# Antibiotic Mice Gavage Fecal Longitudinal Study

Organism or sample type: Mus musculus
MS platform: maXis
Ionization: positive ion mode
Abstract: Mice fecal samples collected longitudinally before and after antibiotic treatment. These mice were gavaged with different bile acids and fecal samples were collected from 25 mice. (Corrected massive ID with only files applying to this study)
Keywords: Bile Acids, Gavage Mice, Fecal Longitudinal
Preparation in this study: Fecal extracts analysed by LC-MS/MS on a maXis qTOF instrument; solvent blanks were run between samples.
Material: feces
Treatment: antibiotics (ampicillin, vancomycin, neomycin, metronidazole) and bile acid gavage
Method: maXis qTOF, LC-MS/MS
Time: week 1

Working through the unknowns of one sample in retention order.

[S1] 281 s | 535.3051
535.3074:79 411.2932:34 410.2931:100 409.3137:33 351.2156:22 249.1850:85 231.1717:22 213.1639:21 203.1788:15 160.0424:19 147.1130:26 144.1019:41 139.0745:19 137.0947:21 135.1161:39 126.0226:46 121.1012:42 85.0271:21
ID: By mass alone: 144.1019 C7H14NO2+, 135.1161 C10H15+, 121.1012 C9H13+.

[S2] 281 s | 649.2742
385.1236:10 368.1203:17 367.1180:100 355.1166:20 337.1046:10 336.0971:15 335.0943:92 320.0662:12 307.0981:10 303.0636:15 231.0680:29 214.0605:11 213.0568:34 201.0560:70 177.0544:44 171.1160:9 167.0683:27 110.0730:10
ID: Likely formula C35H40N2O10 ([M+H]+, ion C35H41N2O10+). (p = 0.83).
Chance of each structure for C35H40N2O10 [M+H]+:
- COc1cc(C=CC(=O)NCCCCNC(=O)C=Cc2cc(OC)c3c(c2)C(CO)C(c2cc(OC)c(O)c(OC)c2)O3)ccc1O (in silico): 10%
- other: 90%
Peak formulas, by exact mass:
- 385.1236: C16H21N2O9+
- 367.1180: C21H19O6+
- 355.1166: C20H19O6+
- 337.1046: C20H17O5+
- 335.0943: C23H13NO2+•
- 320.0662: C19H12O5+•
- 303.0636: C19H11O4+
- 231.0680: C16H9NO+•
- 177.0544: C10H9O3+
- 171.1160: C13H15+

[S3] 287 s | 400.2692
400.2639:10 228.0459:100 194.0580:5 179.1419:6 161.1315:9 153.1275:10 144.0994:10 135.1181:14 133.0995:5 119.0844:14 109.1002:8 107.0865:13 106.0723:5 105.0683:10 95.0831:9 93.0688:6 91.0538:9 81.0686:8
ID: Tentative composition C21H38NO6+. A better scan would help confirm this. Some main peaks are unassigned, so the spectrum may be mixed.

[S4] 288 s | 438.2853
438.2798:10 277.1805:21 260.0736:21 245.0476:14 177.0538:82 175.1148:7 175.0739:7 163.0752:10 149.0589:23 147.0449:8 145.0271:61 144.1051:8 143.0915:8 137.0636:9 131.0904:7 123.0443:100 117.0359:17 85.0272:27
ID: Tentative composition C24H40NO6+. (p = 0.55).
Peak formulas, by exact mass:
- 438.2798: C24H40NO6+ (precursor)
- 277.1805: C17H25O3+
- 177.0538: C10H9O3+
- 175.0739: C11H11O2+
- 163.0752: C10H11O2+
- 149.0589: C9H9O2+
- 145.0271: C9H5O2+
- 123.0443: C7H7O2+
- 85.0272: C4H5O2+

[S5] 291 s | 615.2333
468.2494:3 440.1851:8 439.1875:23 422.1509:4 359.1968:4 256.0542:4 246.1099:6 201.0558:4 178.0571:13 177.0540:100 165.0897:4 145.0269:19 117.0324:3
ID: Tentative composition C34H35N2O9+. (p = 0.66).
Peak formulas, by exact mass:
- 440.1851: C28H26NO4+
- 177.0540: C10H9O3+

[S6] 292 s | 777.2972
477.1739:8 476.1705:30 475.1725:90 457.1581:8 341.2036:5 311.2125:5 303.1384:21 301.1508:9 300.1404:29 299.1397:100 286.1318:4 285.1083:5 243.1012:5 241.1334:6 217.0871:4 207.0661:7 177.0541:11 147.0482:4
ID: Likely formula C39H44N4O13 ([M+H]+, ion C39H45N4O13+). (p = 0.71).
Peak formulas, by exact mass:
- 476.1705: C27H26NO7+
- 457.1581: C23H25N2O8+
- 311.2125: C20H27N2O+
- 301.1508: C12H21N4O5+
- 299.1397: C17H19N2O3+
- 286.1318: C19H16N3+
- 285.1083: C12H17N2O6+
- 243.1012: C15H15O3+
- 241.1334: C15H17N2O+
- 207.0661: C12H7N4+
- 177.0541: C10H9O3+

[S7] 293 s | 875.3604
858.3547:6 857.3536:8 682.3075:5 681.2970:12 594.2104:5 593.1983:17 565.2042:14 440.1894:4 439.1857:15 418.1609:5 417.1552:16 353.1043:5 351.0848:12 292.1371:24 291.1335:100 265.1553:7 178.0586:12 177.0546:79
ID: Tentative composition C46H55N2O15+. (p = 0.53).
Peak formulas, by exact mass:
- 594.2104: C35H32NO8+
- 439.1857: C24H27N2O6+
- 417.1552: C22H25O8+
- 353.1043: C8H21N2O13+
- 351.0848: C20H15O6+
- 291.1335: C15H19N2O4+
- 265.1553: C14H21N2O3+
- 177.0546: C10H9O3+

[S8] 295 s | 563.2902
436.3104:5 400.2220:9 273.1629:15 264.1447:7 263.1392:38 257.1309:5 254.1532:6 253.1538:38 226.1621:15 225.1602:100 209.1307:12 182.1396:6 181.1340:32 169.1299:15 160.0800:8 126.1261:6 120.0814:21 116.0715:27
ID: Tentative composition C28H43N4O6S+. (p = 0.53).
Peak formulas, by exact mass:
- 400.2220: C22H30N3O4+
- 263.1392: C14H19N2O3+
- 253.1538: C13H21N2O3+
- 225.1602: C12H21N2O2+
- 181.1340: C10H17N2O+
- 120.0814: C8H10N+

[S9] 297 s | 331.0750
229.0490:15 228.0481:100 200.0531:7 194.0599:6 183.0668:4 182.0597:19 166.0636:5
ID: Tentative composition C16H15N2O4S+. (p = 0.64).
Peak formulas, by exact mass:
- 228.0481: C13H10NOS+
- 200.0531: C12H10NS+
- 194.0599: C13H8NO+
- 182.0597: C12H8NO+

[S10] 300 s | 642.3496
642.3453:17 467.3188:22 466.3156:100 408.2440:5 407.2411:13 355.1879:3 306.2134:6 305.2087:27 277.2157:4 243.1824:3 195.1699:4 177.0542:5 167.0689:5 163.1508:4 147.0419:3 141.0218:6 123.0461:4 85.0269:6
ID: Likely formula C32H51NO12 ([M+H]+, ion C32H52NO12+). (p = 0.77).
Chance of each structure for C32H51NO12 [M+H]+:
- C[N+](C)(C)CC(CC(=O)[O-])OC(=O)CCCCCCCCCCCCc1cc(O)cc(OC2OC(C(=O)O)C(O)C(O)C2O)c1 (in silico): 16%
- other: 84%
Peak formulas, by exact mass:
- 642.3453: C32H52NO12+ (precursor)
- 466.3156: C26H44NO6+
- 407.2411: C23H35O6+
- 305.2087: C19H29O3+
- 177.0542: C10H9O3+
- 167.0689: C9H11O3+

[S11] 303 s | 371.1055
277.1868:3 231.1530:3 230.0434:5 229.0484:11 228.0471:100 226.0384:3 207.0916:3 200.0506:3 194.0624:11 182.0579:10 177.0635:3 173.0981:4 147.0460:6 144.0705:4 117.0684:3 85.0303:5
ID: Tentative composition C19H19N2O4S+. (p = 0.55).
Peak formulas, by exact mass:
- 230.0434: C12H8NO4+
- 228.0471: C13H10NOS+
- 194.0624: C10H12NOS+
- 182.0579: C9H10O4+•

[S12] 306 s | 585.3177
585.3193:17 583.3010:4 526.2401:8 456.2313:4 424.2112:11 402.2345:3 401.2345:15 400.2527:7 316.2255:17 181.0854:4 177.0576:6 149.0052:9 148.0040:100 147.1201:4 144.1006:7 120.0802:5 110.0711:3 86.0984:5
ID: Tentative composition C27H50N2NaO8S+. (p = 0.65).
Chance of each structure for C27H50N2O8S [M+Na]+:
- C[N+](C)(C)CC(CC(=O)[O-])OC(=O)CCCCCCCC=CCCCCCCCC(=O)NCCS(=O)(=O)O (in silico): 15%
- other: 85%
Peak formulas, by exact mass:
- 585.3193: C27H50N2NaO8S+ (precursor)
- 526.2401: C24H41NNaO8S+ loss of C3H9N
- 424.2112: C20H35NNaO5S+
- 401.2345: C21H37O5S+
- 177.0576: C7H13O3S+
- 148.0040: C2H7NNaO3S+
- 144.1006: C7H14NO2+
- 120.0802: C8H10N+

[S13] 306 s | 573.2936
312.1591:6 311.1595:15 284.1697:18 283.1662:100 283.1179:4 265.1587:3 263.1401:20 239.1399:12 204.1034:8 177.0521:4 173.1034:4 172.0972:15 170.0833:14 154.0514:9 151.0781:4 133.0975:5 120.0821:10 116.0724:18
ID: Tentative composition C29H41N4O8+. A better scan would help confirm this. (p = 0.75).
Peak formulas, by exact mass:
- 312.1591: C19H22NO3+
- 311.1595: C15H23N2O5+
- 283.1662: C17H21N3O+•
- 263.1401: C17H17N3+•
- 239.1399: C15H17N3+•
- 172.0972: C8H14NO3+
- 170.0833: C11H10N2+•
- 133.0975: C5H13N2O2+

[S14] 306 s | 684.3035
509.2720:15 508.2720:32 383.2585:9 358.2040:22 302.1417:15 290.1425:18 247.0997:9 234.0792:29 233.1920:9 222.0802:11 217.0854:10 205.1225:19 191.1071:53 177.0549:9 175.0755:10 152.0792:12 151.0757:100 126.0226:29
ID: Tentative composition C33H50NO12S+. (p = 0.58).
Chance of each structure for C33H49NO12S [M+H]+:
- CC(=CCCC1(C)CCc2cc(OC3OC(C(=O)O)C(O)C(O)C3O)c(C)c(C)c2O1)CCC=C(C)CCC(=O)NCCS(=O)(=O)O (in silico): 14%
- other: 86%
Peak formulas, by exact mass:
- 508.2720: C27H42NO6S+
- 358.2040: C18H32NO4S+
- 302.1417: C14H24NO4S+
- 290.1425: C13H24NO4S+
- 247.0997: C11H19O4S+
- 234.0792: C9H16NO4S+
- 233.1920: C13H29OS+
- 217.0854: C13H13O3+
- 205.1225: C13H17O2+
- 191.1071: C12H15O2+
- 177.0549: C10H9O3+
- 175.0755: C11H11O2+
- 151.0757: C9H11O2+
- 126.0226: C2H8NO3S+

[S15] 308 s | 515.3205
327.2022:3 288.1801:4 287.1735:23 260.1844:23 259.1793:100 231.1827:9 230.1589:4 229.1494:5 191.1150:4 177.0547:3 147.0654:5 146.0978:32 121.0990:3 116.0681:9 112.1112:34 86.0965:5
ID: Likely formula C28H42N4O5 ([M+H]+, ion C28H43N4O5+). (p = 0.82).
Peak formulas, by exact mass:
- 287.1735: C17H23N2O2+
- 259.1793: C16H23N2O+
- 112.1112: C7H14N+
- 86.0965: C5H12N+

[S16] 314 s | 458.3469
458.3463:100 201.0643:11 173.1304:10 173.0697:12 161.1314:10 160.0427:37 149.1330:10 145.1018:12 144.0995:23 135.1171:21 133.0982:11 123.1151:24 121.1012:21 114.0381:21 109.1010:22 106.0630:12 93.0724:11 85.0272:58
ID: By mass alone: 161.1314 C12H17+, 149.1330 C11H17+, 135.1171 C10H15+, 121.1012 C9H13+, 109.1010 C8H13+.

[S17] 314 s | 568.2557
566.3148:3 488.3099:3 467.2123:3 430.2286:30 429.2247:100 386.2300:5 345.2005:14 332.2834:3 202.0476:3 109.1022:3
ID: Likely formula C26H43NO9S ([M+Na]+, ion C26H43NNaO9S+). This ion alone may not settle the call. (p = 0.88)

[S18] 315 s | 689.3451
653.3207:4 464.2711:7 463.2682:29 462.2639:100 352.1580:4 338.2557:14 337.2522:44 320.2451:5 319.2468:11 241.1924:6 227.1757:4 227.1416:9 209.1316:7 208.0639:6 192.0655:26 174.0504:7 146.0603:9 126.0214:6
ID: Tentative composition C36H53N2O9S+. (p = 0.53).
Chance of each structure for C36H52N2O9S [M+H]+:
- CC(CCC(=O)NCCS(=O)(=O)O)C1CCC2C3C(O)CC4CC(OC(=O)CC5C(=O)Nc6ccccc65)CCC4(C)C3CC(O)C12C (in silico): 16%
- other: 84%
Peak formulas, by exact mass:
- 319.2468: C17H35O5+
- 227.1416: C16H19O+
- 208.0639: C7H14NO4S+
- 192.0655: C10H10NO3+
- 146.0603: C9H8NO+
- 126.0214: C2H8NO3S+

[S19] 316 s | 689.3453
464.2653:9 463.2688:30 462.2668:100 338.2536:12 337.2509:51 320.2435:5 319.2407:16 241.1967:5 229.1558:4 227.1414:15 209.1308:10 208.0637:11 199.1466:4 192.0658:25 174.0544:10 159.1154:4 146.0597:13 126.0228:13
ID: Tentative composition C36H53N2O9S+. (p = 0.53).
Chance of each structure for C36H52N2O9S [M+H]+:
- CC(CCC(=O)NCCS(=O)(=O)O)C1CCC2C3C(O)CC4CC(OC(=O)CC5C(=O)Nc6ccccc65)CCC4(C)C3CC(O)C12C (in silico): 16%
- other: 84%
Peak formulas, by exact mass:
- 241.1967: C15H29S+
- 227.1414: C16H19O+
- 208.0637: C7H14NO4S+
- 199.1466: C15H19+
- 192.0658: C10H10NO3+
- 174.0544: C10H8NO2+
- 146.0597: C9H8NO+

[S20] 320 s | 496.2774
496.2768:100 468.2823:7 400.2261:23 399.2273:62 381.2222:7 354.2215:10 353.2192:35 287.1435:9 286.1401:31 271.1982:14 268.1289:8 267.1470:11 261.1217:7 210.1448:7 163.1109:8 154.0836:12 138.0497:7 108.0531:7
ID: Likely formula C26H39N3O5 ([M+Na]+, ion C26H39N3NaO5+). Likely class: Carboxylic acids and derivatives. This ion alone may not settle the call. (p = 0.80).
Peak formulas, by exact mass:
- 496.2768: C26H39N3NaO5+ (precursor)
- 468.2823: C25H39N3NaO4+ loss of CO
- 399.2273: C23H31N2O4+ loss of C3H8NNaO
- 353.2192: C20H30N2NaO2+
- 271.1982: C12H28N2NaO3+
- 163.1109: C11H15O+
- 154.0836: C6H13NNaO2+
- 108.0531: C3H7N3Na+

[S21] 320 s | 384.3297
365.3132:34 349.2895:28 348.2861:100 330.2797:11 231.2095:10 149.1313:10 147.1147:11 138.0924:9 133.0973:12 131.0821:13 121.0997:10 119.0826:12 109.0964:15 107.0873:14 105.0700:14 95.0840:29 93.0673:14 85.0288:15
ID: By mass alone: 149.1313 C11H17+, 105.0700 C8H9+, 85.0288 C4H5O2+.

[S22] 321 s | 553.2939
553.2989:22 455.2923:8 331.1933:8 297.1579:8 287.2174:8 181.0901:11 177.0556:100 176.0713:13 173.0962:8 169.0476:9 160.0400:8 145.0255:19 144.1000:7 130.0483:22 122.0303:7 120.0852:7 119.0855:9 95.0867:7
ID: By mass alone: 119.0855 C9H11+.

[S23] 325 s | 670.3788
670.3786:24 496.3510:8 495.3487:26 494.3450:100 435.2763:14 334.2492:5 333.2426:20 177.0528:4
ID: Likely formula C34H55NO12 ([M+H]+, ion C34H56NO12+). (p = 0.88).
Chance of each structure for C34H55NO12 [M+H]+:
- C[N+](C)(C)CC(CC(=O)[O-])OC(=O)CCCCCCCCCCCCCCc1cc(O)cc(OC2OC(C(=O)O)C(O)C(O)C2O)c1 (in silico): 22%
- other: 78%
Peak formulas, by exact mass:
- 670.3786: C34H56NO12+ (precursor)
- 494.3450: C28H48NO6+
- 333.2426: C21H33O3+

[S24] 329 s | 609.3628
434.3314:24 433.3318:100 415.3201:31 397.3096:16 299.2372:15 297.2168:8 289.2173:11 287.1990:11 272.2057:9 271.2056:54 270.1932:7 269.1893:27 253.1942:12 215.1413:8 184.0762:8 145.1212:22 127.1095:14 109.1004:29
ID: Likely formula C33H52O10 ([M+H]+, ion C33H53O10+). Likely class: Steroids and steroid derivatives. (p = 0.79).
Peak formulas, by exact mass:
- 433.3318: C27H45O4+
- 415.3201: C27H43O3+
- 397.3096: C27H41O2+
- 299.2372: C21H31O+
- 287.1990: C19H27O2+
- 271.2056: C19H27O+
- 269.1893: C19H25O+
- 253.1942: C19H25+
- 215.1413: C15H19O+
- 145.1212: C8H17O2+
- 109.1004: C8H13+

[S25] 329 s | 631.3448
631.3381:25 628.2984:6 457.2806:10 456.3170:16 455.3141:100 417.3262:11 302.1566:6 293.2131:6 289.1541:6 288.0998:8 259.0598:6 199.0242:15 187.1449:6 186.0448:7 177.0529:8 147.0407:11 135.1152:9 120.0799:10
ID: Neutral losses: C6H8O6 to 455.3141. By mass alone: 120.0799 C8H10N+.
